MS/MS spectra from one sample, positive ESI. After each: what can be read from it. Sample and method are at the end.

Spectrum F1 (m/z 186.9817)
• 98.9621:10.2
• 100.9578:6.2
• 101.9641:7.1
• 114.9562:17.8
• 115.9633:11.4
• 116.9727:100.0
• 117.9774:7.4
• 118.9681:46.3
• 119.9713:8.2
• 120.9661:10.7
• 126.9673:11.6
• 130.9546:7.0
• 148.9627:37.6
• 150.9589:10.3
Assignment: Likely inorganic or metal-containing ion. Confidence 0.80. Retention 10.8 min.

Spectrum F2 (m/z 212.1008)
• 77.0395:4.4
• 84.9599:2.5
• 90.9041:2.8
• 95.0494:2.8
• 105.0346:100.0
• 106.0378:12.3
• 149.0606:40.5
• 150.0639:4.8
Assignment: Ranked ion formulas (unconfirmed): C9H14N3O3+ (75% of fragment height). Retention 2.2 min.

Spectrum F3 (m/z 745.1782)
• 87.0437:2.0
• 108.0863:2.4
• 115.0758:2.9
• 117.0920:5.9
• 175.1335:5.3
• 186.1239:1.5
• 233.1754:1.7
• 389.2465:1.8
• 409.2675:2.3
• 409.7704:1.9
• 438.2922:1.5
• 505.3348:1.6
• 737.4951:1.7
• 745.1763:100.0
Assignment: Low-mass fragments fit 87.0437 C4H7O2+. Retention 9.7 min.

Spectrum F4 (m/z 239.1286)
• 77.0383:5.5 <C6H5+ (C7H14O4 lost)>
• 95.0501:6.4 <C6H7O+ (C7H12O3 lost)>
• 105.0343:100.0 <C7H5O+ (C6H14O3 lost)>
• 106.0376:11.1
• 131.0008:5.1
• 160.9924:3.6
• 163.0755:20.0 <C10H11O2+ (C3H8O2 lost)>
• 197.0121:3.9
• 215.0232:5.3
Assignment: C13H19O4+; most likely C13H18O4 as [M+H]+. No structure assigned. Confidence 0.81. Retention 0.6 min.
Chance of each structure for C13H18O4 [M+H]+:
1-(2-hydroxypropoxy)propan-2-yl benzoate, CC(O)COCC(C)OC(=O)c1ccccc1: 0.08
2-(2-hydroxypropoxy)propyl benzoate, CC(O)COC(C)COC(=O)c1ccccc1: 0.06
3-(3-hydroxypropoxy)propyl benzoate, O=C(OCCCOCCCO)c1ccccc1: 0.06
1-(1-hydroxypropan-2-yloxy)propan-2-yl benzoate, CC(CO)OCC(C)OC(=O)c1ccccc1: 0.03
2-(1-hydroxypropan-2-yloxy)propyl benzoate, CC(CO)OC(C)COC(=O)c1ccccc1: 0.03
something else: 0.74

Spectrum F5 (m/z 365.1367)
• 90.9777:32.5 <C3NaO2+>
• 121.0628:8.1 <C6H10NaO+>
• 123.0434:9.8
• 158.9652:20.9
• 162.0493:6.7
• 162.9957:6.0
• 163.0741:5.5
• 193.0831:10.1 <C9H14NaO3+ (C11H8O2 lost)>
• 226.9510:8.6
• 237.1123:12.1
• 243.0987:6.1 <C13H16NaO3+ (C7H6O2 lost)>
• 251.0880:5.8 <C11H16NaO5+ (C9H6 lost)>
• 296.1227:5.5
• 365.1358:100.0 <precursor>
Assignment: Tentative composition C20H22NaO5+. Confidence 0.55. Retention 11.8 min.

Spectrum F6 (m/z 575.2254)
• 233.0812:9.1
• 261.1096:31.1 <C13H18NaO4+>
• 337.1046:62.8
• 338.1089:18.4
• 365.1356:100.0
• 366.1381:18.0
• 367.1451:7.7
• 572.0322:4.7
Assignment: C31H36NaO9+; most likely C31H36O9 as [M+Na]+. No structure assigned. Confidence 0.80. Retention 0.9 min.

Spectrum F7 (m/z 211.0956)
• 105.0348:100.0 <C7H5O+ (C4H10O3 lost)>
• 149.0607:55.9 <C9H9O2+ (C2H6O2 lost)>
• 150.0645:12.4
• 151.0367:5.4
Assignment: Tentatively 2-(2-Hydroxyethoxy)ethyl benzoate, O=C(OCCOCCO)c1ccccc1 or a related isomer (C11H14O4, [M+H]+). Confidence 0.52. Retention 6.5 min.
Chance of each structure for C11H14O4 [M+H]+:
2-(2-Hydroxyethoxy)ethyl benzoate, O=C(OCCOCCO)c1ccccc1: 0.44
something else: 0.56

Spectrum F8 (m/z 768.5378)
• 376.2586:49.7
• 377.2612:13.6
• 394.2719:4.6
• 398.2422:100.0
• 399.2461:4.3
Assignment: Tentatively CC(C)(C)C(=O)Nc1cc(NC(=O)C(C)(C)C)cc(NC(=O)C(C)(C)C)c1 (C21H33N3O3, [2M+NH4]+). Another ion of the same compound would help confirm this. Confidence 0.64. Retention 5.7 min.

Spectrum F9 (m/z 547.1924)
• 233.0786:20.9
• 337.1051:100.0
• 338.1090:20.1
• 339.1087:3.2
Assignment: Ranked ion formulas (unconfirmed): C26H31N2O11+ (95% of fragment height). Retention 2.3 min.

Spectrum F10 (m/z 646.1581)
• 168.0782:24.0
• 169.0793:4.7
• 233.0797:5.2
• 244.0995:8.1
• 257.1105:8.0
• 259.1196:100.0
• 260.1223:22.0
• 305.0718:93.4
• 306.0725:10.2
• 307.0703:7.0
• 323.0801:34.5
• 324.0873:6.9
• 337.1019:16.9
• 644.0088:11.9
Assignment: Ranked ion formulas (unconfirmed): C33H28NO13+ (92% of fragment height). Retention 5.2 min.

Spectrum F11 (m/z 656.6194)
• 252.2677:7.3 <C17H34N+>
• 264.2688:44.6 <C18H34N+>
• 265.2552:16.0 <C18H33O+>
• 282.2799:100.0 <C18H36NO+>
• 283.2816:21.7
• 300.2896:49.6 <C18H38NO2+>
• 301.2935:10.4
• 318.3018:10.2 <C18H40NO3+>
• 356.3512:7.5 <C22H46NO2+>
• 620.5992:26.8 <C40H78NO3+ (2 H2O lost)>
• 621.6010:10.1
• 638.6066:80.2 <C40H80NO4+ (H2O lost)>
• 639.6114:30.4
• 656.6188:11.4 <precursor>
Assignment: A weak lead: Cer 40:0;O4, C40H81NO5, [M+H]+. Confidence 0.54. Retention 9.2 min.

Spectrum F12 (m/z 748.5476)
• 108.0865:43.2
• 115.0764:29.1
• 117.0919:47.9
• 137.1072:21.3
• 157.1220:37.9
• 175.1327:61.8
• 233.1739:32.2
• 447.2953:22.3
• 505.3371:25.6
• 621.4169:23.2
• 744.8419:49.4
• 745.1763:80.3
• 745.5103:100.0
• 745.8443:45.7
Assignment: No confident match or formula. Retention 9.9 min.

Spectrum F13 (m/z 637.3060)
• 147.1174:9.9 <C11H15+>
• 239.0479:7.1
• 295.1086:3.3
• 337.0233:31.6
• 338.0283:4.6
• 393.0872:39.4 <C15H23O8P2+>
• 394.0876:7.0
• 469.1200:7.0 <C21H27O8P2+ (C12H24 lost)>
• 525.1822:36.3 <C25H35O8P2+ (C8H16 lost)>
• 526.1841:7.9
• 581.2429:100.0 <C29H43O8P2+ (C4H8 lost)>
• 582.2442:37.4
• 583.2518:6.2
• 637.3045:28.1 <precursor>
Assignment: Tentative composition C33H51O8P2+. Confidence 0.58. Retention 8.3 min.
Chance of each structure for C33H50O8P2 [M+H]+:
CC(C)(C)c1ccc(OP2(=O)OCC3(CO2)COP(=O)(Oc2ccc(C(C)(C)C)cc2C(C)(C)C)OC3)c(C(C)(C)C)c1: 0.47
something else: 0.53

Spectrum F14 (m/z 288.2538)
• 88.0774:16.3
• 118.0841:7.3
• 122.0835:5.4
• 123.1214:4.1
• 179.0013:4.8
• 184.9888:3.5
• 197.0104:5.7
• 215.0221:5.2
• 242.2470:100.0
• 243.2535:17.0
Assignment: Mass differences fit CH2O2 to 242.2470. Ranked ion formulas (unconfirmed): C16H34NO3+ (48% of fragment height). The first would be C16H33NO3 as [M+H]+. Assuming C16H34NO3+: main product ions: 242.2470 C15H32NO+, 122.0835 C4H12NO3+, 88.0774 C4H10NO+. Retention 5.3 min.

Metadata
Instrument: maXis
Run type: blank
Dataset: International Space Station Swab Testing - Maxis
